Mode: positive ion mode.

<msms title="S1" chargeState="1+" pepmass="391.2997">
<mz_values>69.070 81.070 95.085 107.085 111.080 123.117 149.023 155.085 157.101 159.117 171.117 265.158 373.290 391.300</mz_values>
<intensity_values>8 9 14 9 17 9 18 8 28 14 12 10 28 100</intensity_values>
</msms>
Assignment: Neutral losses: H2O to 373.290. Best ion formula, uncertain: C28H39O+. Another ion of the same compound would help confirm this. RT 289 s.

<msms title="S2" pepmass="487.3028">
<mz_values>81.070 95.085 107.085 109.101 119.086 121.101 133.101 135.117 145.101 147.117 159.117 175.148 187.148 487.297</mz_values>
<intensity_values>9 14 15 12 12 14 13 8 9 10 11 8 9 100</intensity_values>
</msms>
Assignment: Tentative formulas, best first: C22H48O9P+ (92% of fragment height); C27H44NaO6+ (92% of fragment height). If right, neutral C22H47O9P, [M+H]+. If C22H48O9P+: main product ions: 133.101 C10H13+, 107.085 C8H11+, 95.085 C7H11+. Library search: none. RT 290 s.

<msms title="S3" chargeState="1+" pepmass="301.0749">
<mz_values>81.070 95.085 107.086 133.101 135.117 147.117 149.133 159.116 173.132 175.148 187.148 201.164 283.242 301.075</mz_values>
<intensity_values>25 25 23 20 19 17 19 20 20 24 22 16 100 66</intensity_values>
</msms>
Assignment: Best ion formula, uncertain: C18H15NaOP+. Another ion of the same compound would help confirm this. RT 290 s.

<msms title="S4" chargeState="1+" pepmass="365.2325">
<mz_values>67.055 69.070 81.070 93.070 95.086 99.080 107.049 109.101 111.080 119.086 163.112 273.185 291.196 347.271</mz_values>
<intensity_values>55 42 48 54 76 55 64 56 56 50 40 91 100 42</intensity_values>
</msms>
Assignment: Best ion formula, uncertain: C21H33O5+. This scan alone may not settle the call. RT 292 s.

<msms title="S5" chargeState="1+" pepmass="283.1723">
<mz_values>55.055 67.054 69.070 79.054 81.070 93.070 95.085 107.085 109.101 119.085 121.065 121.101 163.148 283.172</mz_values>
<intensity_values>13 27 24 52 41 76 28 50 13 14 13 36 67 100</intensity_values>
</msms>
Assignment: Best ion formula, uncertain: C16H27O2S+. Another ion of the same compound would help confirm this. RT 294 s.

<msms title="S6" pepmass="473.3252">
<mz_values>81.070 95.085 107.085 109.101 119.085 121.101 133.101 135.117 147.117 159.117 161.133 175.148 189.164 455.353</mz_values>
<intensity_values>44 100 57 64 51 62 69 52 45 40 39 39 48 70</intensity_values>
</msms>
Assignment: Assigned ions: 133.101 C10H13+, 109.101 C8H13+, 95.085 C7H11+. Best ion formula, uncertain: C29H45O5+. RT 294 s.

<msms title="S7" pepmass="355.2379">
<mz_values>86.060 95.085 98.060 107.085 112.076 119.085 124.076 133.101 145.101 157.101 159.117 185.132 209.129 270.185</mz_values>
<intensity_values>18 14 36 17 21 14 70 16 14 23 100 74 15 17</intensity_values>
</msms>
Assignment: Best ion formula, uncertain: C22H31N2O2+. This scan alone may not settle the call. RT 295 s.

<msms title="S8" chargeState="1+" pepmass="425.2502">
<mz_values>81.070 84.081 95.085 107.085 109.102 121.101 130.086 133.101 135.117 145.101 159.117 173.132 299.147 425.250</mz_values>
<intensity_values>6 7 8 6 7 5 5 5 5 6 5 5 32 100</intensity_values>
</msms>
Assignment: Small ions: 159.117 C12H15+, 145.101 C11H13+, 133.101 C10H13+, 109.102 C8H13+, 107.085 C8H11+, 95.085 C7H11+, 84.081 C5H10N+, 81.070 C6H9+. Commonly read as 84.081 (lysine or pipecolate immonium), though other structures fit. No formula scored well. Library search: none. RT 296 s.

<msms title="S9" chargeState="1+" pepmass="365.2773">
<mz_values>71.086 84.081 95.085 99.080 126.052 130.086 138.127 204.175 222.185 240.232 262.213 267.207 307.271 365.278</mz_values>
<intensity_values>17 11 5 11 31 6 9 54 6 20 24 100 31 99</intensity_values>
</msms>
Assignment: Likely Lauramidopropyl betaine, CCCCCCCCCCCC(=O)NCCC[N+](C)(C)CC(=O)[O-] or a close isomer (C19H38N2O3, [M+Na]+). This scan alone may not settle the call. RT 297 s.
Possible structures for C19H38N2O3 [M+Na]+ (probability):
  Lauramidopropyl betaine, CCCCCCCCCCCC(=O)NCCC[N+](C)(C)CC(=O)[O-], p=82%
  other, p=18%

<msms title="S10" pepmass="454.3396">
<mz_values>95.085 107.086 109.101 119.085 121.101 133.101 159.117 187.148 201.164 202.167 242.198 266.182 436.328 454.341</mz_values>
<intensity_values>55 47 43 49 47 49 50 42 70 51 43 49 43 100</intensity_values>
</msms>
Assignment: Neutral losses: H2O to 436.328. Ion formula C30H45O3+; adduct and structure open. The selected precursor is its M+1 isotope peak. RT 301 s.

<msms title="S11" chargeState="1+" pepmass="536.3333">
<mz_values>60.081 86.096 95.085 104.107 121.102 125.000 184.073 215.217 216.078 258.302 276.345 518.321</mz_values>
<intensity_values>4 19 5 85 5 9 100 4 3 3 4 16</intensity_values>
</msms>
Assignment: Peaks explained: 184.073 C5H15NO4P+, 125.000 C2H6O4P+, 104.107 C5H14NO+, 95.085 C7H11+, 86.096 C5H12N+. A weak lead: LPC 18:2;O, C26H50NO8P, [M+H]+. RT 301 s.

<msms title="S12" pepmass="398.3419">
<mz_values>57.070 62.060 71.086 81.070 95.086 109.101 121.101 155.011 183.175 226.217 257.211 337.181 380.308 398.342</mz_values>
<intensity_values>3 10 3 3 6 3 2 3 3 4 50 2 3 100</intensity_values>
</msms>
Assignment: Small ions: 109.101 C8H13+, 95.086 C7H11+, 81.070 C6H9+, 71.086 C5H11+, 62.060 C2H8NO+, 57.070 C4H9+. No formula scored well. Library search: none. RT 301 s.

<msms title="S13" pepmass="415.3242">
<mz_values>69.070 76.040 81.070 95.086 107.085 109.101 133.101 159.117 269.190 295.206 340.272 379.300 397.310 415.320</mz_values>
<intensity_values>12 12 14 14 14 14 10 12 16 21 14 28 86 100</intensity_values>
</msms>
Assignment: Small ions: 159.117 C12H15+, 133.101 C10H13+, 109.101 C8H13+, 107.085 C8H11+, 95.086 C7H11+, 81.070 C6H9+, 76.040 C2H6NO2+, 69.070 C5H9+. No formula scored well. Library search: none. RT 304 s.

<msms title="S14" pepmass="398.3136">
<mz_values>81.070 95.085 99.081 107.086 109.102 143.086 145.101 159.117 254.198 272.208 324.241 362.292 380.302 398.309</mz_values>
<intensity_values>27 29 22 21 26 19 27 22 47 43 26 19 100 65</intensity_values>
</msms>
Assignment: Neutral losses: H2O to 380.302, 2 H2O to 362.292. Best ion formula, uncertain: C27H41O2+. The selected precursor is its M+1 isotope peak. RT 306 s.

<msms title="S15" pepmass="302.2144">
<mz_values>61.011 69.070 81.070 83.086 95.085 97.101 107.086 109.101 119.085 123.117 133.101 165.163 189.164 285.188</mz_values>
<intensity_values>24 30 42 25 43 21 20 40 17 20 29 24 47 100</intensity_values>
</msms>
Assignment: Neutral losses: NH3 to 285.188. Fragments: 285.188 C16H29O2S+, 189.164 C14H21+, 109.101 C8H13+, 95.085 C7H11+, 81.070 C6H9+, 69.070 C5H9+. Best ion formula, uncertain: C16H32NO2S+. RT 306 s.

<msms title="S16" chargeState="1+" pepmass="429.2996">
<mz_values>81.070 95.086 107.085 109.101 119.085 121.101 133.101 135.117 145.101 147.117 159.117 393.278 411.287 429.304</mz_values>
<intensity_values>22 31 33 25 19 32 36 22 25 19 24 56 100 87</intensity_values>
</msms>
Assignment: Neutral losses: 2 H2O to 393.278. Small ions: 159.117 C12H15+, 145.101 C11H13+, 133.101 C10H13+, 119.085 C9H11+, 109.101 C8H13+, 107.085 C8H11+, 95.086 C7H11+, 81.070 C6H9+. No formula scored well. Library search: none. RT 307 s.

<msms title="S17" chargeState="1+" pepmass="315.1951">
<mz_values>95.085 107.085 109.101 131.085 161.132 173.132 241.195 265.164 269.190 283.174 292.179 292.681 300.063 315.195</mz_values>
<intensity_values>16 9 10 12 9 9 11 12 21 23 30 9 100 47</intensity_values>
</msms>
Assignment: Neutral losses: CH2O2 to 269.190, C2H2O3 to 241.195. Fragments: 269.190 C19H25O+, 241.195 C18H25+, 131.085 C10H11+, 95.085 C7H11+. Ion formula C20H27O3+; adduct and structure open. RT 309 s.

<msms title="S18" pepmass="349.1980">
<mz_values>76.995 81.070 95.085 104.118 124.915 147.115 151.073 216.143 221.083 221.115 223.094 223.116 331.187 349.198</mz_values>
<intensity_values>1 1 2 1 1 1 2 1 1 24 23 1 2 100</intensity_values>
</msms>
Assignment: Peaks explained: 331.187 C18H28NaO4+, 223.094 C10H16NaO4+, 221.115 C11H18NaO3+. Likely formula C18H30O5 ([M+Na]+, ion C18H30NaO5+). RT 310 s.

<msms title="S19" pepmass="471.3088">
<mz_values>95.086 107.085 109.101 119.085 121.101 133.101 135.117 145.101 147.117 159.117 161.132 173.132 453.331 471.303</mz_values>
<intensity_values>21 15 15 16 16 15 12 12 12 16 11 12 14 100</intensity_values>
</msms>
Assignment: Small ions: 159.117 C12H15+, 147.117 C11H15+, 145.101 C11H13+, 133.101 C10H13+, 119.085 C9H11+, 109.101 C8H13+, 107.085 C8H11+, 95.086 C7H11+. Tentative formulas, best first: C29H43O5+ (95% of fragment height). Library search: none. RT 311 s.

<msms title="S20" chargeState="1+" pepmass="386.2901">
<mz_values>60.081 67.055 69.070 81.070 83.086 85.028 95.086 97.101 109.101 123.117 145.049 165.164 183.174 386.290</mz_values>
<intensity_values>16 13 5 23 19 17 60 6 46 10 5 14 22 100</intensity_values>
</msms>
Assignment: Main product ions: 183.174 C12H23O+, 109.101 C8H13+, 95.086 C7H11+, 81.070 C6H9+. Ion formula C21H40NO5+; adduct and structure open. Likely class: Fatty Acyls. RT 312 s.

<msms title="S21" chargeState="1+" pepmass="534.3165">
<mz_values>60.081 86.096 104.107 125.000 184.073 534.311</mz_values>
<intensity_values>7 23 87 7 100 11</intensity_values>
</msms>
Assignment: Fragment formulas: 184.073 C5H15NO4P+, 104.107 C5H14NO+. Probably PC 18:2, C26H48NO8P, as [M+H]+. RT 313 s.

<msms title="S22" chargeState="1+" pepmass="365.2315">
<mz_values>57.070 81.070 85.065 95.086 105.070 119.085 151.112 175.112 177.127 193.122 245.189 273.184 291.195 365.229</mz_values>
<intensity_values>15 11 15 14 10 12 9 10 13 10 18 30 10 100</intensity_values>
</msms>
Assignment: Small ions: 151.112 C10H15O+, 119.085 C9H11+, 105.070 C8H9+, 95.086 C7H11+, 85.065 C5H9O+, 81.070 C6H9+, 57.070 C4H9+. No formula scored well. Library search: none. RT 317 s.

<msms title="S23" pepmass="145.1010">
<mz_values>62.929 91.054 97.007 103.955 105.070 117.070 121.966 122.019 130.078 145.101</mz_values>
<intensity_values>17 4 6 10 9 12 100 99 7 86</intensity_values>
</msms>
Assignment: Neutral losses: C2H4 to 117.070. Ion formula C11H13+; adduct and structure open. This scan alone may not settle the call. Much of the strong signal is not assigned to this ion. RT 321 s.

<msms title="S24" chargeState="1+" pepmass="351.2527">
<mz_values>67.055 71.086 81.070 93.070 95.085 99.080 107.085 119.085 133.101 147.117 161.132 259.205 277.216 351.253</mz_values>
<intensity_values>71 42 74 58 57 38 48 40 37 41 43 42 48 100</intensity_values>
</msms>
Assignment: A weak lead: MG 18:3;O, C21H36O5, [M+H-H2O]+. RT 322 s.

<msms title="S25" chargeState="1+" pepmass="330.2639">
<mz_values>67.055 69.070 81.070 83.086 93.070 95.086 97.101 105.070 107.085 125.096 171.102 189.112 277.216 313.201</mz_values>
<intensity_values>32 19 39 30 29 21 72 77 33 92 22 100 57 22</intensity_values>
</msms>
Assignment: Fragment formulas: 189.112 C9H17O4+, 125.096 C8H13O+, 105.070 C8H9+, 97.101 C7H13+. Likely formula C18H32O4 ([M+NH4]+, ion C18H36NO4+). Likely class: Fatty Acyls. RT 324 s.
Possible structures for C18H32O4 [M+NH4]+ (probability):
  9-[(Z)-non-2-enoxy]-9-oxononanoic acid, CCCCCCC=CCOC(=O)CCCCCCCC(=O)O, p=49%
  other, p=51%

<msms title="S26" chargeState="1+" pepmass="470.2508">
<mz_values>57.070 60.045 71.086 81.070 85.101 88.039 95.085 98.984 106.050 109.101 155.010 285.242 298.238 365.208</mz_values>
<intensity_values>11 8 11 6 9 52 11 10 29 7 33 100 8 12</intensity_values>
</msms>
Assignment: Fragment formulas: 285.242 C17H33O3+, 155.010 C3H8O5P+, 106.050 C3H8NO3+, 88.039 C3H6NO2+. A weak lead: LPS 14:0, C20H40NO9P, [M+H]+. RT 332 s.

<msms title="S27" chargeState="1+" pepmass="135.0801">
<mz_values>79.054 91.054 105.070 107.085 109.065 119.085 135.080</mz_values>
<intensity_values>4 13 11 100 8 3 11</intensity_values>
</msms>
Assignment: Neutral losses: CO to 107.085, CH2O to 105.070. Assigned ions: 109.065 C7H9O+, 107.085 C8H11+, 105.070 C8H9+, 91.054 C7H7+. Likely formula C9H10O ([M+H]+, ion C9H11O+). Likely class: Benzene and substituted derivatives. RT 333 s.
Possible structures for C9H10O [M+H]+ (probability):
  3,4-Dimethylbenzaldehyde, Cc1ccc(C=O)cc1C, p=15%
  2,4-Dimethylbenzaldehyde, Cc1ccc(C=O)c(C)c1, p=7%
  3,5-Dimethylbenzaldehyde, Cc1cc(C)cc(C=O)c1, p=4%
  other, p=74%

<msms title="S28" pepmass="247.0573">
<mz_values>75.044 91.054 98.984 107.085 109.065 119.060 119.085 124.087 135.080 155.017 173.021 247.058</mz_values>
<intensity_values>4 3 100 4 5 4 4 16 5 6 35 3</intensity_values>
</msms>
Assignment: Best ion formula, uncertain: C11H12NaO5+. Another ion of the same compound would help confirm this. RT 335 s.

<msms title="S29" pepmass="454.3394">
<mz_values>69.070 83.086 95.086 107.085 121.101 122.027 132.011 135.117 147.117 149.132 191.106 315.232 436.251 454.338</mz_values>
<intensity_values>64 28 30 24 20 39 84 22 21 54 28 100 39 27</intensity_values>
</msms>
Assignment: Best ion formula, uncertain: C30H45O3+. The selected precursor is its M+1 isotope peak. RT 336 s.

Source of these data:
Source given for the study: environmental samples
MS platform: Q Exactive
Method: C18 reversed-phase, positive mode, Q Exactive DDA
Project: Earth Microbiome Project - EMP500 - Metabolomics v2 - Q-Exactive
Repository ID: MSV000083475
